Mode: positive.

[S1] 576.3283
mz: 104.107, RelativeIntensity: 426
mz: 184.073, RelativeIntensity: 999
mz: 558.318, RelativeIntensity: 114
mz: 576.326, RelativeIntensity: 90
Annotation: C28H51NO9P+; most likely C28H50NO9P as [M+H]+. No structure assigned. Class: Glycerophospholipids. Retention 431 s.
Fragment ions: 576.326: C28H51NO9P+ precursor; 558.318: C28H49NO8P+ loss of H2O; 184.073: C5H15NO4P+; 104.107: C5H14NO+

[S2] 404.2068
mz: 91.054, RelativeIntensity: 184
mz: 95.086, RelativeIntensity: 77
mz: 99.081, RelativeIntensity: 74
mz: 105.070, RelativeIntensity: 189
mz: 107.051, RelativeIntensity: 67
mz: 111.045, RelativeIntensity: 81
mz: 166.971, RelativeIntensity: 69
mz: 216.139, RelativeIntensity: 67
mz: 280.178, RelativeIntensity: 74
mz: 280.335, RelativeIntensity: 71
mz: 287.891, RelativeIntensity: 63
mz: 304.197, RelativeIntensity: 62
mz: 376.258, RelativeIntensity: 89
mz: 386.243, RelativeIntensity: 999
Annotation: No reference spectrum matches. No formula scored well. Small ions: 111.045 C6H7O2+, 105.070 C8H9+, 95.086 C7H11+, 91.054 C7H7+. Retention 438 s.

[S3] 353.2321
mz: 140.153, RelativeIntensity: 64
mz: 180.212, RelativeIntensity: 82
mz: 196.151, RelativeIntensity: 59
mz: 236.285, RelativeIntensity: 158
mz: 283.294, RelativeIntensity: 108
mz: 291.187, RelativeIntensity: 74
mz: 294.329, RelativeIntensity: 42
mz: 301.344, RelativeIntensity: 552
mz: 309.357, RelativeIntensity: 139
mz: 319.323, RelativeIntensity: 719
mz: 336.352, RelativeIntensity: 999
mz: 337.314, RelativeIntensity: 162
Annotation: Tentative composition C20H33O5+. This scan alone may not settle the call. Much of the strong signal is not assigned to this ion. Retention 434 s.

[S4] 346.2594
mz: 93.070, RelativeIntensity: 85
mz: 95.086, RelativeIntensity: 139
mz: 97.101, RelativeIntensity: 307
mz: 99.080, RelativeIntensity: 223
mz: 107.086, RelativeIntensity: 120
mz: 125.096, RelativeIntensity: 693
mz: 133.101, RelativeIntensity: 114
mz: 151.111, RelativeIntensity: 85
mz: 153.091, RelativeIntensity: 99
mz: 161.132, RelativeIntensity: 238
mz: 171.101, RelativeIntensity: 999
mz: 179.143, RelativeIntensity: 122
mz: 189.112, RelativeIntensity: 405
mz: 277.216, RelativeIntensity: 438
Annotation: Tentative composition C18H36NO5+. Retention 445 s.
Fragment ions: 189.112: C9H17O4+; 179.143: C12H19O+; 171.101: C9H15O3+; 161.132: C12H17+; 153.091: C9H13O2+; 151.111: C10H15O+; 133.101: C10H13+; 125.096: C8H13O+; 107.086: C8H11+; 99.080: C6H11O+; 97.101: C7H13+; 95.086: C7H11+; 93.070: C7H9+

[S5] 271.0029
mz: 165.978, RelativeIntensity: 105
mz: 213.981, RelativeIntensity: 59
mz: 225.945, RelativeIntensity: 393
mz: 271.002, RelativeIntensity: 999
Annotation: Reads as inorganic or metal-containing ion. Retention 448 s.

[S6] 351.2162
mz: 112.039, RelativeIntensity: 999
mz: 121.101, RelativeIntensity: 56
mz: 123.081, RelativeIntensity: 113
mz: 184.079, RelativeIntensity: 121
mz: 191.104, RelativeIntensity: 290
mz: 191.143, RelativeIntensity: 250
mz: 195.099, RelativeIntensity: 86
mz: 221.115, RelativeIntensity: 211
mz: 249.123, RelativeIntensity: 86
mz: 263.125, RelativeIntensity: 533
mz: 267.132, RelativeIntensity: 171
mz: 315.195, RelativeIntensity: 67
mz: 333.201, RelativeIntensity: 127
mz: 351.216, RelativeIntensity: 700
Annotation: Tentative composition C20H31O5+. Much of the strong signal is not assigned to this ion. Retention 439 s.

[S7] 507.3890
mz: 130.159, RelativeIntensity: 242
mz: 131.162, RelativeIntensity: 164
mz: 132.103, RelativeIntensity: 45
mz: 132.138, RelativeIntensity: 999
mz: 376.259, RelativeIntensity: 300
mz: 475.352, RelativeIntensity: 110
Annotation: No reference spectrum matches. Ranked ion formulas (unconfirmed): C28H51N4O4+ (score 0.14, explains 73%). Small ions: 132.138 C7H18NO+, 130.159 C8H20N+. Retention 465 s.

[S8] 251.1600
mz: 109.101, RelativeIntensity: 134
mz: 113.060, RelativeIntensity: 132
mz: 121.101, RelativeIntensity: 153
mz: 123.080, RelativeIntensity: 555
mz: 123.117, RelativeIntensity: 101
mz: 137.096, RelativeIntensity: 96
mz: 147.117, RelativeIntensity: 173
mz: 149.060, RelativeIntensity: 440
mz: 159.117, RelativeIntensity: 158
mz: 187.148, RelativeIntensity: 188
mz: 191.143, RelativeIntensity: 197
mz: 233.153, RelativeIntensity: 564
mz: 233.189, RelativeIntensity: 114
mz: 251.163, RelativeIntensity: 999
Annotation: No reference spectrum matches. No formula scored well. Small ions: 123.117 C9H15+, 109.101 C8H13+. Retention 436 s.

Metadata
Organism or sample type: Mus musculus; MERS coronavirus
MS platform: LTQ Orbitrap Velos
Preparation in this study: MPLEx chloroform/methanol extraction of lung homogenate; lipid (organic) phase analysed by LC-MS/MS on an LTQ Orbitrap Velos, positive mode, HSS T3 column.
Sample: time: day 4; dose: 5x10^6 pfu; strain: C57BL/6J-hDPP4; method: lipidomics LC-MS/MS positive mode, LTQ Orbitrap Velos, HSS T3; treatment: icMERS-CoV MA1 infection, 5x10^6 pfu; material: lung
Study: Mouse lung lipidome response to an icMERS coronavirus MM001
